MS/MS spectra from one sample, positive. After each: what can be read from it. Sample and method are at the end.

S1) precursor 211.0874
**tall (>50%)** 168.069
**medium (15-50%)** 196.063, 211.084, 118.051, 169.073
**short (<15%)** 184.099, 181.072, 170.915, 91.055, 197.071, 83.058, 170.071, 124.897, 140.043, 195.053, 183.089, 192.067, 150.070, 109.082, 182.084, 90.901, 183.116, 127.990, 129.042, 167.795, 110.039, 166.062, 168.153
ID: C13H11N2O+; most likely C13H10N2O as [M+H]+. No structure assigned. Retention 61 s.

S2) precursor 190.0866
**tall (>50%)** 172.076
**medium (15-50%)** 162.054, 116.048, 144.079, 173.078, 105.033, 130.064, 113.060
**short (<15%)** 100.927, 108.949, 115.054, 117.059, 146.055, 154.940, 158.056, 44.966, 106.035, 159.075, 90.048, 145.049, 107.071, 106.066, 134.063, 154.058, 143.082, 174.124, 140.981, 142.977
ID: C11H12NO2+; most likely C11H11NO2 as [M+H]+. No structure assigned. Retention 211 s.

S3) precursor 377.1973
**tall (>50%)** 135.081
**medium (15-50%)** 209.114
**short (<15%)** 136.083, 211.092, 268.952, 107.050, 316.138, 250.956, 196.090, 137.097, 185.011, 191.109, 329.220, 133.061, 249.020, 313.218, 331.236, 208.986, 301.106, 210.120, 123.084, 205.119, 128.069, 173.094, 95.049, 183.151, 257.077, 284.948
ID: Likely Bisphenol A bis(2,3-dihydroxypropyl) ether, CC(C)(c1ccc(OCC(O)CO)cc1)c1ccc(OCC(O)CO)cc1 (C21H28O6, [M+H]+). Retention 276 s.
Possible structures for C21H28O6 [M+H]+ (probability): Bisphenol A bis(2,3-dihydroxypropyl) ether, CC(C)(c1ccc(OCC(O)CO)cc1)c1ccc(OCC(O)CO)cc1: 0.83; something else: 0.17
Peaks: 137.097 = C9H13O+; 135.081 = C9H11O+; 107.050 = C7H7O+; 95.049 = C6H7O+

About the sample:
Organism or sample type: Pseudomonas aeruginosa
Mass spectrometer: maXis
This injection: treatment: no bicarbonate (control); strain: PAO1
Study: Bicarbonate and Pseudomonas 3D
MassIVE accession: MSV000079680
